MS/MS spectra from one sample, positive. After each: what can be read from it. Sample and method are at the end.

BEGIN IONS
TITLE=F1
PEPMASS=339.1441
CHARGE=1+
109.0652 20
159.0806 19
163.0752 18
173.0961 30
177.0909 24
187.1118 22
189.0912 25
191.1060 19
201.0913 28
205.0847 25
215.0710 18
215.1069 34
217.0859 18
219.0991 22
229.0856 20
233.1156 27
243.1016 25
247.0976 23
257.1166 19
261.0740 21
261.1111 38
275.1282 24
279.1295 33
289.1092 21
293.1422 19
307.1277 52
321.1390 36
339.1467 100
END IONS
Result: Likely formula C17H22O7 ([M+H]+, ion C17H23O7+). (p = 0.93). tR 291 s.
Fragment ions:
  m/z 109.0652 C7H9O+
  m/z 159.0806 C11H11O+
  m/z 163.0752 C10H11O2+
  m/z 173.0961 C12H13O+
  m/z 177.0909 C11H13O2+
  m/z 187.1118 C13H15O+
  m/z 189.0912 C12H13O2+
  m/z 201.0913 C13H13O2+
  m/z 215.1069 C14H15O2+
  m/z 217.0859 C13H13O3+
  m/z 243.1016 C15H15O3+
  m/z 247.0976 C14H15O4+
  m/z 275.1282 C16H19O4+
  m/z 339.1467 precursor

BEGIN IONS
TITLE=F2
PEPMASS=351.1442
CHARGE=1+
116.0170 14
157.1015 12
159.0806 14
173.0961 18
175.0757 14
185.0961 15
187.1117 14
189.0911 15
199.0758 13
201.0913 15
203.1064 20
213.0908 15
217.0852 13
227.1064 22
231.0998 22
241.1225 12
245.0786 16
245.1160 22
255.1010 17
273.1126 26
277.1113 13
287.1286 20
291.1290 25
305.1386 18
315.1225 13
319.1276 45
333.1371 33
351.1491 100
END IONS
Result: Neutral losses: CH2O2 to 305.1386, CH2O2 + H2O to 287.1286, C6H10O5 to 189.0911. Fragments with one fitting formula: 173.0961 C12H13O+, 159.0806 C11H11O+, 157.1015 C12H13+. tR 292 s.

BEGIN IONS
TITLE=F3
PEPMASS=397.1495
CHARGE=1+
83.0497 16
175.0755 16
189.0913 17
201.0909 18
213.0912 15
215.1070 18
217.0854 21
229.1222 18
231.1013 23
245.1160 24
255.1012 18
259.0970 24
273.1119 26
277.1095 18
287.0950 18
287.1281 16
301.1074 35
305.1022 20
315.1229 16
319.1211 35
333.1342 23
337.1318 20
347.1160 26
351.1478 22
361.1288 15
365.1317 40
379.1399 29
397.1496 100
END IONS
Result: Likely formula C19H24O9 ([M+H]+, ion C19H25O9+). (p = 0.96). tR 296 s.
Fragment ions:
  m/z 83.0497 C5H7O+
  m/z 175.0755 C11H11O2+
  m/z 189.0913 C12H13O2+
  m/z 201.0909 C13H13O2+
  m/z 213.0912 C14H13O2+
  m/z 215.1070 C14H15O2+
  m/z 229.1222 C15H17O2+
  m/z 231.1013 C14H15O3+
  m/z 259.0970 C15H15O4+
  m/z 287.1281 C17H19O4+
  m/z 301.1074 C17H17O5+
  m/z 305.1022 C16H17O6+
  m/z 315.1229 C18H19O5+
  m/z 333.1342 C18H21O6+
  m/z 361.1288 C19H21O7+
  m/z 379.1399 C19H23O8+
  m/z 397.1496 precursor

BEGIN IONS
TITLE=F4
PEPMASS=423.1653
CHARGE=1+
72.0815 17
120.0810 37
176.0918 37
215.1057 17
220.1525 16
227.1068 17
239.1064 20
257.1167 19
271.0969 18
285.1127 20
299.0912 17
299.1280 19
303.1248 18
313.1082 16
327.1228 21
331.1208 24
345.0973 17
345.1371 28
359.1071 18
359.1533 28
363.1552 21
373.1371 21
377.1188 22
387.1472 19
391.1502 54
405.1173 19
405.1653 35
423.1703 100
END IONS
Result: Fragments with one fitting formula: 120.0810 C8H10N+. tR 296 s.

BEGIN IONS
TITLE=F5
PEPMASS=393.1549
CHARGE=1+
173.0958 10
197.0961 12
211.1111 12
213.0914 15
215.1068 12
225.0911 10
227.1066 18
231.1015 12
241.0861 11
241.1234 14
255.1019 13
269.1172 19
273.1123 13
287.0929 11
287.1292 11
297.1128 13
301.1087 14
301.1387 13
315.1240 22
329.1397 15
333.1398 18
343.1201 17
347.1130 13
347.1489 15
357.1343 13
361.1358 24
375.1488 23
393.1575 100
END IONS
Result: Likely formula C20H24O8 ([M+H]+, ion C20H25O8+). (p = 0.85). tR 298 s.
Fragment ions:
  m/z 173.0958 C12H13O+
  m/z 197.0961 C14H13O+
  m/z 213.0914 C14H13O2+
  m/z 215.1068 C14H15O2+
  m/z 225.0911 C15H13O2+
  m/z 227.1066 C15H15O2+
  m/z 231.1015 C14H15O3+
  m/z 241.0861 C15H13O3+
  m/z 241.1234 C16H17O2+
  m/z 255.1019 C16H15O3+
  m/z 269.1172 C17H17O3+
  m/z 273.1123 C16H17O4+
  m/z 287.0929 C16H15O5+
  m/z 287.1292 C17H19O4+
  m/z 297.1128 C18H17O4+
  m/z 301.1087 C17H17O5+
  m/z 315.1240 C18H19O5+
  m/z 329.1397 C19H21O5+
  m/z 347.1130 C18H19O7+
  m/z 347.1489 C19H23O6+
  m/z 357.1343 C20H21O6+
  m/z 393.1575 precursor

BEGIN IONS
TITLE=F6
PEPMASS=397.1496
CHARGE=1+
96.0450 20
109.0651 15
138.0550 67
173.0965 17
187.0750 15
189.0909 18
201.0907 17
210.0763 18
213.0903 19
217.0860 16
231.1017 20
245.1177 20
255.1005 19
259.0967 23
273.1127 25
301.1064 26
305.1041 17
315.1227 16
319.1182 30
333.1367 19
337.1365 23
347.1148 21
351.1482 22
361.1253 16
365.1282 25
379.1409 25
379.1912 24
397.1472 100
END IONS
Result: Neutral losses: H2O to 379.1409, C6H12O6 to 217.0860. Fragments with one fitting formula: 138.0550 C7H8NO2+, 109.0651 C7H9O+, 96.0450 C5H6NO+. tR 302 s.

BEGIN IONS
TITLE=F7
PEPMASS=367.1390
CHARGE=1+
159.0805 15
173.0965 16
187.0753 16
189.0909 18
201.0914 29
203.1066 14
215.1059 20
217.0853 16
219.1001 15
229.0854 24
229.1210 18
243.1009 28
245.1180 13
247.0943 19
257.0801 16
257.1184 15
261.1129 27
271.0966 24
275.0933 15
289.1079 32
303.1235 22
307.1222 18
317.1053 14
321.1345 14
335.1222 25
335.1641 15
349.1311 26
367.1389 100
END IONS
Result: Likely formula C18H22O8 ([M+H]+, ion C18H23O8+). (p = 0.84). tR 303 s.
Fragment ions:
  m/z 159.0805 C11H11O+
  m/z 173.0965 C12H13O+
  m/z 187.0753 C12H11O2+
  m/z 189.0909 C12H13O2+
  m/z 201.0914 C13H13O2+
  m/z 203.1066 C13H15O2+
  m/z 245.1180 C15H17O3+
  m/z 257.1184 C16H17O3+
  m/z 261.1129 C15H17O4+
  m/z 271.0966 C16H15O4+
  m/z 289.1079 C16H17O5+
  m/z 303.1235 C17H19O5+
  m/z 321.1345 C17H21O6+
  m/z 367.1389 precursor

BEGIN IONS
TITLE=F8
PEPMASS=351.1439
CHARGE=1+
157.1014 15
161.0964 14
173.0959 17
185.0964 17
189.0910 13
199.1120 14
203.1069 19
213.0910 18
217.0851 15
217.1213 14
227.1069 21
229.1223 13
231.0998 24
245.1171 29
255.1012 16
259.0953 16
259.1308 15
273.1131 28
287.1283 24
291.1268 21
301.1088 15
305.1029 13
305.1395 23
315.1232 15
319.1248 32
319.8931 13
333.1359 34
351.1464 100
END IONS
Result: Likely formula C18H22O7 ([M+H]+, ion C18H23O7+). (p = 0.91). tR 304 s.
Fragment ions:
  m/z 157.1014 C12H13+
  m/z 161.0964 C11H13O+
  m/z 173.0959 C12H13O+
  m/z 185.0964 C13H13O+
  m/z 189.0910 C12H13O2+
  m/z 199.1120 C14H15O+
  m/z 203.1069 C13H15O2+
  m/z 213.0910 C14H13O2+
  m/z 227.1069 C15H15O2+
  m/z 229.1223 C15H17O2+
  m/z 245.1171 C15H17O3+
  m/z 273.1131 C16H17O4+
  m/z 287.1283 C17H19O4+
  m/z 301.1088 C17H17O5+
  m/z 305.1029 C16H17O6+
  m/z 305.1395 C17H21O5+
  m/z 315.1232 C18H19O5+
  m/z 351.1464 precursor

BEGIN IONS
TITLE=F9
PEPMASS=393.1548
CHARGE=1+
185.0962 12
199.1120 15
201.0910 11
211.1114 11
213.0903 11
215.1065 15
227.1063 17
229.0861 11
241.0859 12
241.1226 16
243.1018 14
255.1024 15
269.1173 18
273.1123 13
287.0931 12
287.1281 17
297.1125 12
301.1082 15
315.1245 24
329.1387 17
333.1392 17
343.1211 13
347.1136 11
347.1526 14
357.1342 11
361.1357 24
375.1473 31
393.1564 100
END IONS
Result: Likely formula C20H24O8 ([M+H]+, ion C20H25O8+). (p = 0.85). tR 305 s.
Fragment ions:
  m/z 185.0962 C13H13O+
  m/z 199.1120 C14H15O+
  m/z 201.0910 C13H13O2+
  m/z 211.1114 C15H15O+
  m/z 215.1065 C14H15O2+
  m/z 227.1063 C15H15O2+
  m/z 229.0861 C14H13O3+
  m/z 241.0859 C15H13O3+
  m/z 241.1226 C16H17O2+
  m/z 243.1018 C15H15O3+
  m/z 255.1024 C16H15O3+
  m/z 269.1173 C17H17O3+
  m/z 273.1123 C16H17O4+
  m/z 287.0931 C16H15O5+
  m/z 287.1281 C17H19O4+
  m/z 297.1125 C18H17O4+
  m/z 301.1082 C17H17O5+
  m/z 315.1245 C18H19O5+
  m/z 329.1387 C19H21O5+
  m/z 347.1136 C18H19O7+
  m/z 357.1342 C20H21O6+
  m/z 393.1564 precursor

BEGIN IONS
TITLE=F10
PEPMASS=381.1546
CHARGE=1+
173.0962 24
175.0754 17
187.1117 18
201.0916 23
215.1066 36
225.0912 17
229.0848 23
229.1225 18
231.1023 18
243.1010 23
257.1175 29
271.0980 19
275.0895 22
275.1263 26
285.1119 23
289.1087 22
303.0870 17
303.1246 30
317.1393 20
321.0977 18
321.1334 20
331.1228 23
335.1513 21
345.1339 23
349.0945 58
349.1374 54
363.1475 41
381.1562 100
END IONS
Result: Best ion formula, uncertain: C19H25O8+. (p = 0.89). tR 306 s.
Structure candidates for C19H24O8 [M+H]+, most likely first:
  3,15-Diacetyldeoxynivalenol, CC(=O)OCC12C(C=C(C)C(=O)C1O)OC1C(OC(C)=O)CC2(C)C12CO2, p=21%
  something else, p=79%
Fragment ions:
  m/z 173.0962 C12H13O+
  m/z 175.0754 C11H11O2+
  m/z 187.1117 C13H15O+
  m/z 201.0916 C13H13O2+
  m/z 215.1066 C14H15O2+
  m/z 229.1225 C15H17O2+
  m/z 231.1023 C14H15O3+
  m/z 257.1175 C16H17O3+
  m/z 271.0980 C16H15O4+
  m/z 289.1087 C16H17O5+
  m/z 303.0870 C16H15O6+
  m/z 317.1393 C18H21O5+
  m/z 321.0977 C16H17O7+
  m/z 321.1334 C17H21O6+
  m/z 345.1339 C19H21O6+
  m/z 381.1562 precursor

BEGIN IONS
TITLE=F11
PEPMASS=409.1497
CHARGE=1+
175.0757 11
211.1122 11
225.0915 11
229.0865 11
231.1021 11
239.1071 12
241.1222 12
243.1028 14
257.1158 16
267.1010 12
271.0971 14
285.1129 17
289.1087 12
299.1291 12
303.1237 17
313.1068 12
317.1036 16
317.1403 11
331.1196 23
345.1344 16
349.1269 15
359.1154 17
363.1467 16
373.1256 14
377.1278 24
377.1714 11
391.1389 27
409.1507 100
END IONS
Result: Likely formula C20H24O9 ([M+H]+, ion C20H25O9+). (p = 0.88). tR 306 s.
Fragment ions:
  m/z 175.0757 C11H11O2+
  m/z 211.1122 C15H15O+
  m/z 225.0915 C15H13O2+
  m/z 229.0865 C14H13O3+
  m/z 231.1021 C14H15O3+
  m/z 239.1071 C16H15O2+
  m/z 241.1222 C16H17O2+
  m/z 243.1028 C15H15O3+
  m/z 271.0971 C16H15O4+
  m/z 285.1129 C17H17O4+
  m/z 289.1087 C16H17O5+
  m/z 299.1291 C18H19O4+
  m/z 303.1237 C17H19O5+
  m/z 317.1036 C17H17O6+
  m/z 317.1403 C18H21O5+
  m/z 331.1196 C18H19O6+
  m/z 345.1344 C19H21O6+
  m/z 391.1389 C20H23O8+
  m/z 409.1507 precursor

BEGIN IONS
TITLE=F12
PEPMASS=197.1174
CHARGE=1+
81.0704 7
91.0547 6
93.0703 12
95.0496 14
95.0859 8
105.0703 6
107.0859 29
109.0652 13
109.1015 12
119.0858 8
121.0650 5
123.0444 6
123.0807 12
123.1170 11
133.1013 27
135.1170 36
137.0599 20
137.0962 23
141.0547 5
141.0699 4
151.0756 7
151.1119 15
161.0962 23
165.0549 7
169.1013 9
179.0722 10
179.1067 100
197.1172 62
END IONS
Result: Likely Loliolide, CC1(C)CC(O)CC2(C)OC(=O)C=C12 (C11H16O3, [M+H]+). Likely class: Benzofurans. (p = 0.70). tR 308 s.
Structure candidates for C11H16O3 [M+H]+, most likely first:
  Loliolide, CC1(C)CC(O)CC2(C)OC(=O)C=C12, p=70%
  something else, p=30%
Fragment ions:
  m/z 81.0704 C6H9+
  m/z 91.0547 C7H7+
  m/z 93.0703 C7H9+
  m/z 95.0496 C6H7O+
  m/z 95.0859 C7H11+
  m/z 105.0703 C8H9+
  m/z 107.0859 C8H11+
  m/z 109.0652 C7H9O+
  m/z 109.1015 C8H13+
  m/z 119.0858 C9H11+
  m/z 121.0650 C8H9O+
  m/z 123.0444 C7H7O2+
  m/z 123.0807 C8H11O+
  m/z 123.1170 C9H15+
  m/z 133.1013 C10H13+
  m/z 135.1170 C10H15+
  m/z 137.0599 C8H9O2+
  m/z 137.0962 C9H13O+
  m/z 141.0547 C7H9O3+
  m/z 151.0756 C9H11O2+
  m/z 151.1119 C10H15O+
  m/z 161.0962 C11H13O+
  m/z 179.1067 C11H15O2+
  m/z 197.1172 precursor

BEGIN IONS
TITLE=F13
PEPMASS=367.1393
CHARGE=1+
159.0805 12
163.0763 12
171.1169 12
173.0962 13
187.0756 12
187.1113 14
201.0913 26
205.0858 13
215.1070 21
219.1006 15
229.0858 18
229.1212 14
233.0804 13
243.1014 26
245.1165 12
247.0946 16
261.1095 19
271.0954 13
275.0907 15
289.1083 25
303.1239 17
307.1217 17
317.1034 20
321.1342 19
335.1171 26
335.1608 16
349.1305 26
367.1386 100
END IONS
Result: Likely formula C18H22O8 ([M+H]+, ion C18H23O8+). (p = 0.90). tR 309 s.
Fragment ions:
  m/z 159.0805 C11H11O+
  m/z 163.0763 C10H11O2+
  m/z 171.1169 C13H15+
  m/z 173.0962 C12H13O+
  m/z 187.0756 C12H11O2+
  m/z 187.1113 C13H15O+
  m/z 201.0913 C13H13O2+
  m/z 205.0858 C12H13O3+
  m/z 215.1070 C14H15O2+
  m/z 229.0858 C14H13O3+
  m/z 243.1014 C15H15O3+
  m/z 289.1083 C16H17O5+
  m/z 303.1239 C17H19O5+
  m/z 317.1034 C17H17O6+
  m/z 321.1342 C17H21O6+
  m/z 367.1386 precursor

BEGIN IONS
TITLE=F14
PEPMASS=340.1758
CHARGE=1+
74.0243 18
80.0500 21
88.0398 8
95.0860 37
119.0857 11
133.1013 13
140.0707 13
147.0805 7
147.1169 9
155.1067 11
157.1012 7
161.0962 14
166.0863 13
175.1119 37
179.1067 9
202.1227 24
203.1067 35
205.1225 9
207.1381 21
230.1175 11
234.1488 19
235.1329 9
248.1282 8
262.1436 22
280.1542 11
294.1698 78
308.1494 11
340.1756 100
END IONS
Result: Likely formula C17H25NO6 ([M+H]+, ion C17H26NO6+). Likely class: Carboxylic acids and derivatives. (p = 0.97). tR 310 s.
Fragment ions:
  m/z 74.0243 C2H4NO2+
  m/z 80.0500 C5H6N+
  m/z 88.0398 C3H6NO2+
  m/z 95.0860 C7H11+
  m/z 119.0857 C9H11+
  m/z 133.1013 C10H13+
  m/z 140.0707 C7H10NO2+
  m/z 147.0805 C10H11O+
  m/z 147.1169 C11H15+
  m/z 155.1067 C9H15O2+
  m/z 157.1012 C12H13+
  m/z 161.0962 C11H13O+
  m/z 166.0863 C9H12NO2+
  m/z 175.1119 C12H15O+
  m/z 179.1067 C11H15O2+
  m/z 202.1227 C13H16NO+
  m/z 203.1067 C13H15O2+
  m/z 205.1225 C13H17O2+
  m/z 207.1381 C13H19O2+
  m/z 230.1175 C14H16NO2+
  m/z 234.1488 C14H20NO2+
  m/z 235.1329 C14H19O3+
  m/z 248.1282 C14H18NO3+
  m/z 262.1436 C15H20NO3+
  m/z 280.1542 C15H22NO4+
  m/z 308.1494 C16H22NO5+
  m/z 340.1756 precursor

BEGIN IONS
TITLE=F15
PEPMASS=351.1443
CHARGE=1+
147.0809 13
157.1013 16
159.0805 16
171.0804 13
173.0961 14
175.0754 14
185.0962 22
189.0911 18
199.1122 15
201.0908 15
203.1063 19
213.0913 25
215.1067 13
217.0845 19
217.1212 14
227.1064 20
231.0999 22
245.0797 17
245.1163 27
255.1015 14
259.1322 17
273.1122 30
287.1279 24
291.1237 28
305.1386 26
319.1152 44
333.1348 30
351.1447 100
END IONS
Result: Likely formula C18H22O7 ([M+H]+, ion C18H23O7+). (p = 0.87). tR 310 s.
Fragment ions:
  m/z 147.0809 C10H11O+
  m/z 157.1013 C12H13+
  m/z 159.0805 C11H11O+
  m/z 171.0804 C12H11O+
  m/z 173.0961 C12H13O+
  m/z 175.0754 C11H11O2+
  m/z 185.0962 C13H13O+
  m/z 189.0911 C12H13O2+
  m/z 199.1122 C14H15O+
  m/z 201.0908 C13H13O2+
  m/z 203.1063 C13H15O2+
  m/z 213.0913 C14H13O2+
  m/z 215.1067 C14H15O2+
  m/z 227.1064 C15H15O2+
  m/z 255.1015 C16H15O3+
  m/z 273.1122 C16H17O4+
  m/z 287.1279 C17H19O4+
  m/z 291.1237 C16H19O5+
  m/z 305.1386 C17H21O5+
  m/z 333.1348 C18H21O6+
  m/z 351.1447 precursor

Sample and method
Source given for the study: dissolved organic matter
MS platform: Q Exactive Plus
Preparation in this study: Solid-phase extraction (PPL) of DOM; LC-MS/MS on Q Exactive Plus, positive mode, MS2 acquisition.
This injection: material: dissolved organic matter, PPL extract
Data set: NIOZ data for DOM interlaboratory study
